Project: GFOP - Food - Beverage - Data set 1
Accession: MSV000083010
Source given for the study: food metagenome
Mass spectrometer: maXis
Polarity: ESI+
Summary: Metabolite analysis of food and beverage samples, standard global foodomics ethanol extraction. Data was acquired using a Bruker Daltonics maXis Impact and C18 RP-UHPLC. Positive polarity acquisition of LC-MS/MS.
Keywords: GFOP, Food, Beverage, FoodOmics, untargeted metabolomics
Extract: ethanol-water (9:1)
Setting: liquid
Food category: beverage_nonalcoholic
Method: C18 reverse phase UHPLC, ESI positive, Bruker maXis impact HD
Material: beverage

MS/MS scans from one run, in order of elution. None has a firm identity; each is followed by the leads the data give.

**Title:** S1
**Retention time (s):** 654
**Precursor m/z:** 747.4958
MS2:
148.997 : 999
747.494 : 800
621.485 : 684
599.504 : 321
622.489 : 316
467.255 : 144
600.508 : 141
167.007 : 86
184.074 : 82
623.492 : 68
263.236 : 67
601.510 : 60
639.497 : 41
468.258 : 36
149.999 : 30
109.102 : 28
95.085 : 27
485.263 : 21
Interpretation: Tentatively CCCCCC=CCC=CCCCCCCCC(=O)OCC(COP(=O)(O)OCC)OC(=O)CCCCCCCC=CCC=CCCCCC or a related isomer (C41H73O8P, [M+Na]+). Estimated probability 0.52.
Peak formulas, by exact mass: 148.997 C2H7NaO4P+ | 167.007 C2H9NaO5P+ | 263.236 C18H31O+ | 467.255 C25H40O6P+ | 599.504 C39H67O4+ | 747.494 C41H73NaO8P+ (precursor)
Possible structures for C41H73O8P [M+Na]+ (probability): CCCCCC=CCC=CCCCCCCCC(=O)OCC(COP(=O)(O)OCC)OC(=O)CCCCCCCC=CCC=CCCCCC, p=0.52 | CCCC=CCC=CCCCCCCCC(=O)OCC(COP(=O)(O)OCC)OC(=O)CCCCCCCCCC=CCC=CCCCCC, p=0.07 | CCCCC=CCC=CCCCCCCCC(=O)OCC(COP(=O)(O)OCC)OC(=O)CCCCCCCC=CCC=CCCCCCC, p=0.03 | something else, p=0.38

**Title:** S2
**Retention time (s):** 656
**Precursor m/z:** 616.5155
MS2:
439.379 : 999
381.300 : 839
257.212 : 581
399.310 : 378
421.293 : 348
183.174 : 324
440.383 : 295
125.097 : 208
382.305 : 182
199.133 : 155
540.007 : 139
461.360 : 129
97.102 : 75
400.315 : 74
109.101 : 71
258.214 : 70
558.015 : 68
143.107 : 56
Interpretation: Tentative composition C35H70NO7+.
Peak formulas, by exact mass: 97.102 C7H13+ | 109.101 C8H13+ | 125.097 C8H13O+ | 143.107 C8H15O2+ | 183.174 C12H23O+ | 199.133 C11H19O3+ | 257.212 C15H29O3+ | 399.310 C23H43O5+ | 439.379 C27H51O4+

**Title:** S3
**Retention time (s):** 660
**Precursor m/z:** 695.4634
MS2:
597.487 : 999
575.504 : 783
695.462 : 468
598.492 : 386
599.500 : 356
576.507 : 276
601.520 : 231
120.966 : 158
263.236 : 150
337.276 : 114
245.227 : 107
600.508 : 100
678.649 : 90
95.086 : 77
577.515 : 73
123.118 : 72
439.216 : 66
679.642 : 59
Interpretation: Ion formula C37H69NaO8P+; adduct and structure open. This scan alone may not settle the call.

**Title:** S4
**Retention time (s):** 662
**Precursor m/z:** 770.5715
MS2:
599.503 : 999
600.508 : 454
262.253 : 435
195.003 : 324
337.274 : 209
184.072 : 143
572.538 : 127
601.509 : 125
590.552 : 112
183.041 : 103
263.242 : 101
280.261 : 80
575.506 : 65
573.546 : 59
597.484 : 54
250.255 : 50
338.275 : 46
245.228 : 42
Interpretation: Tentative composition C43H81NO8P+. Estimated probability 0.77.
Peak formulas, by exact mass: 183.041 C5H12O5P+ | 184.072 C5H15NO4P+ | 262.253 C18H32N+ | 337.274 C21H37O3+ | 572.538 C38H70NO2+ | 573.546 C35H73O5+ | 590.552 C38H72NO3+ | 597.484 C32H70O7P+ | 599.503 C39H67O4+

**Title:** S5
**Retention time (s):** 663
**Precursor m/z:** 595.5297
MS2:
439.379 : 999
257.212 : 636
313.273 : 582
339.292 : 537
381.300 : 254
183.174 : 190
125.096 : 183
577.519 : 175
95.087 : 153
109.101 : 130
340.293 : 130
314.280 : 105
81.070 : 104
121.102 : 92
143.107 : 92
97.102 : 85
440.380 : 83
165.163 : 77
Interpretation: Tentative composition C37H71O5+.
Peak formulas, by exact mass: 81.070 C6H9+ | 97.102 C7H13+ | 109.101 C8H13+ | 125.096 C8H13O+ | 165.163 C12H21+ | 183.174 C12H23O+ | 257.212 C15H29O3+ | 313.273 C19H37O3+ | 381.300 C23H41O4+ | 439.379 C27H51O4+ | 577.519 C37H69O4+ loss of H2O

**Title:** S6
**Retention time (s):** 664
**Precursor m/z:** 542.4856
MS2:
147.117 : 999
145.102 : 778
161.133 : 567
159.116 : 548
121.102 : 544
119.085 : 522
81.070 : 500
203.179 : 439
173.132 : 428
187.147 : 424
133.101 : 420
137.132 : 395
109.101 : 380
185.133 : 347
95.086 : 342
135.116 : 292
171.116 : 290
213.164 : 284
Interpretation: By mass alone: 173.132 C13H17+, 171.116 C13H15+, 161.133 C12H17+, 159.116 C12H15+, 147.117 C11H15+, 137.132 C10H17+, 135.116 C10H15+, 133.101 C10H13+, 121.102 C9H13+, 119.085 C9H11+, 109.101 C8H13+, 81.070 C6H9+. Formula: undetermined. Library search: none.

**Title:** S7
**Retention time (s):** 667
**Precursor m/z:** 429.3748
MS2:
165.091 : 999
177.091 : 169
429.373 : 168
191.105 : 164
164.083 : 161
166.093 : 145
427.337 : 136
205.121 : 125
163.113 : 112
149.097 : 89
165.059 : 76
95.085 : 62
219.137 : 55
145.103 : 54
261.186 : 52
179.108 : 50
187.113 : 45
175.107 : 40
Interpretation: Tentative composition C29H49O2+. This scan alone may not settle the call. Estimated probability 0.84.
Peak formulas, by exact mass: 95.085 C7H11+ | 149.097 C10H13O+ | 164.083 C10H12O2+• | 165.091 C10H13O2+ | 177.091 C11H13O2+ | 191.105 C12H15O2+ | 205.121 C13H17O2+ | 219.137 C14H19O2+ | 429.373 C29H49O2+ (precursor)
Possible structures for C29H48O2 [M+H]+ (probability): C=C(C)CCCC(C)CCCC(C)CCCC1(C)CCc2c(C)c(O)c(C)c(C)c2O1, p=0.28 | something else, p=0.72

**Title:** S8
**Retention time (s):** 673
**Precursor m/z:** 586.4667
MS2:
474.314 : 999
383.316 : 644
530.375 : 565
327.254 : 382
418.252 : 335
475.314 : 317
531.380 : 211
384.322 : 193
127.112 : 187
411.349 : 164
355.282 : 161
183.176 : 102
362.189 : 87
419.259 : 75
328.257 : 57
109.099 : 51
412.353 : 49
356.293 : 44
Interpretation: Ion formula C33H64NO7+; adduct and structure open. This scan alone may not settle the call. Much of the strong signal is not assigned to this ion.

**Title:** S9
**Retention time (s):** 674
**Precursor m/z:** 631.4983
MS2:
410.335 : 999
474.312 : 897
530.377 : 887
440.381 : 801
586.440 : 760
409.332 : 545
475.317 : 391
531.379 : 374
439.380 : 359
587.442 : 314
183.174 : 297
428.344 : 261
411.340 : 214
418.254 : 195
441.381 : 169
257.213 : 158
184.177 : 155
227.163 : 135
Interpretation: Losses from the precursor: C2H7N to 586.440. Formula: undetermined. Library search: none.

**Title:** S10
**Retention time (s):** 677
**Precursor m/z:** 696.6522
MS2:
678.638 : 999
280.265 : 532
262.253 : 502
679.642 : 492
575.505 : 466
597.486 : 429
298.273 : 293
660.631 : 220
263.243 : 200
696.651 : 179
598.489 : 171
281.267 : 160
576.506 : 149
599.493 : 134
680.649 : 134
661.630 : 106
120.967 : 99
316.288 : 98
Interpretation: C43H86NO5+; most likely C43H85NO5 as [M+H]+. No structure assigned.

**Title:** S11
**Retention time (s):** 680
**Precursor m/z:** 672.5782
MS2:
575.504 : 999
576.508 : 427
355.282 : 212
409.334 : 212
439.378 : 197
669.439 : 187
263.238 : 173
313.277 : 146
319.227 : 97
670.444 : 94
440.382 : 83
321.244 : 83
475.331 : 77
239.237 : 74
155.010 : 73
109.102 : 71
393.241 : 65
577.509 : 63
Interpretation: Formula candidates: C39H78NO7+ (score 0.53, explains 59%). Assuming C39H78NO7+: peaks explained: 575.504 C37H67O4+, 439.378 C27H51O4+, 355.282 C21H39O4+, 319.227 C20H31O3+, 263.238 C18H31O+, 239.237 C16H31O+. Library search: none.

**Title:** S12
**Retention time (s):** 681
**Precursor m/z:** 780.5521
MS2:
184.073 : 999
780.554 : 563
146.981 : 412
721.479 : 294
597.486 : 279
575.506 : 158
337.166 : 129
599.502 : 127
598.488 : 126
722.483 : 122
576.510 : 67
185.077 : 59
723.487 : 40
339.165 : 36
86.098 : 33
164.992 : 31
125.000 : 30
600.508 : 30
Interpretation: Tentative composition C42H80NNaO8P+. Likely class: Glycerophospholipids. Estimated probability 0.62.
Peak formulas, by exact mass: 146.981 C2H5NaO4P+ | 575.506 C40H65NO+• | 721.479 C39H71NaO8P+ loss of C3H9N | 780.554 C42H80NNaO8P+ (precursor)

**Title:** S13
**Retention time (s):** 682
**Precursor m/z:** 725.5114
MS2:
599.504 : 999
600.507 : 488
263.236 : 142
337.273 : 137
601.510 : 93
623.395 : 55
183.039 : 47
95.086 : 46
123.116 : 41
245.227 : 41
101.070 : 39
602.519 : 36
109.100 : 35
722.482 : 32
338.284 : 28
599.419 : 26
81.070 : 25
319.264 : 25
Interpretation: C41H74O8P+; most likely C41H73O8P as [M+H]+. No structure assigned. Estimated probability 0.96.
Peak formulas, by exact mass: 95.086 C7H11+ | 123.116 C9H15+ | 245.227 C18H29+ | 263.236 C18H31O+ | 337.273 C21H37O3+ | 599.504 C39H67O4+
Possible structures for C41H73O8P [M+H]+ (probability): CCCCCC=CCC=CCCCCCCCC(=O)OCC(COP(=O)(O)OCC)OC(=O)CCCCCCCC=CCC=CCCCCC, p=0.30 | CCC=CCC=CCC=CCCCCCCCCCC(=O)OC(COC(=O)CCCCCCCC=CCCCCCC)COP(=O)(O)OCC, p=0.09 | something else, p=0.61

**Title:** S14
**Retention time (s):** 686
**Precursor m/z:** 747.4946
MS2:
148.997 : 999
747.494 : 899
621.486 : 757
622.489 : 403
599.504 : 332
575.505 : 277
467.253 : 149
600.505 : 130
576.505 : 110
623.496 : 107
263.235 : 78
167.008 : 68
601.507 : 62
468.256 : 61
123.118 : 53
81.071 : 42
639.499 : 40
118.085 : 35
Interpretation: Tentatively CCCCCC=CCC=CCCCCCCCC(=O)OCC(COP(=O)(O)OCC)OC(=O)CCCCCCCC=CCC=CCCCCC or a related isomer (C41H73O8P, [M+Na]+). Likely class: Glycerophospholipids. Estimated probability 0.51.
Peak formulas, by exact mass: 148.997 C2H7NaO4P+ | 167.008 C2H9NaO5P+ | 575.505 C37H67O4+ | 599.504 C39H67O4+ | 639.499 C41H67O5+ | 747.494 C41H73NaO8P+ (precursor)
Possible structures for C41H73O8P [M+Na]+ (probability): CCCCCC=CCC=CCCCCCCCC(=O)OCC(COP(=O)(O)OCC)OC(=O)CCCCCCCC=CCC=CCCCCC, p=0.51 | CCCC=CCC=CCCCCCCCC(=O)OCC(COP(=O)(O)OCC)OC(=O)CCCCCCCCCC=CCC=CCCCCC, p=0.07 | CCCCC=CCC=CCCCCCCCC(=O)OCC(COP(=O)(O)OCC)OC(=O)CCCCCCCC=CCC=CCCCCCC, p=0.03 | something else, p=0.39

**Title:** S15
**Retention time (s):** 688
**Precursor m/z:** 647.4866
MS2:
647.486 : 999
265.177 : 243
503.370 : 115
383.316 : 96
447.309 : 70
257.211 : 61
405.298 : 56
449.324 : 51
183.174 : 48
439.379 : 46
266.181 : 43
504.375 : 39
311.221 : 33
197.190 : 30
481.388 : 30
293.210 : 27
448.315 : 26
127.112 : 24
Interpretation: Tentative composition C37H68NaO7+.
Peak formulas, by exact mass: 127.112 C8H15O+ | 183.174 C12H23O+ | 197.190 C13H25O+ | 257.211 C15H29O3+ | 265.177 C14H26NaO3+ | 293.210 C18H29O3+ | 311.221 C18H31O4+ | 383.316 C23H43O4+ | 439.379 C27H51O4+ | 447.309 C25H44NaO5+ | 503.370 C29H52NaO5+ | 647.486 C37H68NaO7+ (precursor)

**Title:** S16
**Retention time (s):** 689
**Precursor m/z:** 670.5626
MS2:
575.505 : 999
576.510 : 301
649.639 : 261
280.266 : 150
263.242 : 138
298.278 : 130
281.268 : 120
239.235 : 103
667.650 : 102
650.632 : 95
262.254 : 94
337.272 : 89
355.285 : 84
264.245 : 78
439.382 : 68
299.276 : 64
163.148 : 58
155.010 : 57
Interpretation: Tentative composition C39H76NO7+.

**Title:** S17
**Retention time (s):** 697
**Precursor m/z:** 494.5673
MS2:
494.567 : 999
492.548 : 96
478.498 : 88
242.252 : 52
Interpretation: Tentative composition C34H72N+.

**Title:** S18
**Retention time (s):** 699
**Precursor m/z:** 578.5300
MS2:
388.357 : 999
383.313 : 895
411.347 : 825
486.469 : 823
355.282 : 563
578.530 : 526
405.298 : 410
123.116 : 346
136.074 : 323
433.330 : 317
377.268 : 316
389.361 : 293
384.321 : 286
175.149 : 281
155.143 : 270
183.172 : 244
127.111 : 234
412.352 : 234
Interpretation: By mass alone: 155.143 C10H19O+, 123.116 C9H15+. Formula: undetermined. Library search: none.

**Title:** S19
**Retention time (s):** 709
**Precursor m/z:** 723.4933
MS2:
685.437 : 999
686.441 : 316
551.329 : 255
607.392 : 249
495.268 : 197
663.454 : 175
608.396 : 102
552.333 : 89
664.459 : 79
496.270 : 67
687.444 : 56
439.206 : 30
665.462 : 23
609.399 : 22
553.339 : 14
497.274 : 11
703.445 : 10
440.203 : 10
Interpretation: Tentative composition C41H72O8P+. This scan alone may not settle the call. Much of the strong signal is not assigned to this ion.

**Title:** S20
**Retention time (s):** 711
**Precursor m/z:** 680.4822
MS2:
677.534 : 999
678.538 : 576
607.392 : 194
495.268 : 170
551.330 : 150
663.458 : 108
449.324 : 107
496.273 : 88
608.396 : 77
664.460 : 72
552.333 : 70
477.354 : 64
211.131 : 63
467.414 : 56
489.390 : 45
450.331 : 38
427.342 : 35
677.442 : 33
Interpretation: Tentative composition C42H67NO4P+. Much of the strong signal is not assigned to this ion.

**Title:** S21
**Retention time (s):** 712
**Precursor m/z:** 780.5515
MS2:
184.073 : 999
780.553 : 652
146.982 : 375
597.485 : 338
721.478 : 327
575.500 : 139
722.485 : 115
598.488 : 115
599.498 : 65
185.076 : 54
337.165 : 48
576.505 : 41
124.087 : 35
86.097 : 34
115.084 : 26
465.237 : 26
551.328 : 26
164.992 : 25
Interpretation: Tentative composition C42H80NNaO8P+. Estimated probability 0.62.
Peak formulas, by exact mass: 146.982 C2H5NaO4P+ | 599.498 C37H68NaO4+ | 721.478 C39H71NaO8P+ loss of C3H9N | 722.485 C39H72NaO8P+• | 780.553 C42H80NNaO8P+ (precursor)

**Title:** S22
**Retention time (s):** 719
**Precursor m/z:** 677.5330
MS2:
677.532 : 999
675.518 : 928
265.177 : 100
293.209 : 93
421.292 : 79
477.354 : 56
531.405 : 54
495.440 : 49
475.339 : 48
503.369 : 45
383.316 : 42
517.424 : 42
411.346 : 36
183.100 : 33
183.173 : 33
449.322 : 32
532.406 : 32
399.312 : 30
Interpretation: Tentative composition C39H74NaO7+. This scan alone may not settle the call.

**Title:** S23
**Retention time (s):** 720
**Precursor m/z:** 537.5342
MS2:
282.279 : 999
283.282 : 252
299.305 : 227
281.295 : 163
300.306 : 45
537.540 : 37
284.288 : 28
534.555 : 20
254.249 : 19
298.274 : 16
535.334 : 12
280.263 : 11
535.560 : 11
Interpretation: Tentatively N-[2-(hexadecanoylamino)ethyl]hexadecanamide, CCCCCCCCCCCCCCCC(=O)NCCNC(=O)CCCCCCCCCCCCCCC or a related isomer (C34H68N2O2, [M+H]+). Likely class: Fatty Acyls. Estimated probability 0.68.
Peak formulas, by exact mass: 281.295 C18H37N2+ | 282.279 C18H36NO+ | 299.305 C18H39N2O+ | 537.540 C34H69N2O2+ (precursor)
Possible structures for C34H68N2O2 [M+H]+ (probability): N-[2-(hexadecanoylamino)ethyl]hexadecanamide, CCCCCCCCCCCCCCCC(=O)NCCNC(=O)CCCCCCCCCCCCCCC, p=0.68 | something else, p=0.32

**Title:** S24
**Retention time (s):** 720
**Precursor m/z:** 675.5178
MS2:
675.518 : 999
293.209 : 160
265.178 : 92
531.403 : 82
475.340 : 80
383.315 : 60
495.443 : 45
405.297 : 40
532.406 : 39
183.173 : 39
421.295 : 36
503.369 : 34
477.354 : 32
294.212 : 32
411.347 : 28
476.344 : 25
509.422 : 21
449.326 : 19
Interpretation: Tentative composition C39H72NaO7+.
Peak formulas, by exact mass: 183.173 C12H23O+ | 265.178 C14H26NaO3+ | 293.209 C16H30NaO3+ | 383.315 C23H43O4+ | 411.347 C25H47O4+ | 421.295 C25H41O5+ | 449.326 C27H45O5+ | 475.340 C27H48NaO5+ | 503.369 C29H52NaO5+ | 531.403 C31H56NaO5+ | 675.518 C39H72NaO7+ (precursor)

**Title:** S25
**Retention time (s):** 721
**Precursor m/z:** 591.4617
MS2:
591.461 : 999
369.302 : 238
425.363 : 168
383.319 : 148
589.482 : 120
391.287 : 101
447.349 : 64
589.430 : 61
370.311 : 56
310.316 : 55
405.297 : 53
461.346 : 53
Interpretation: Tentative composition C34H64NaO6+. This scan alone may not settle the call.
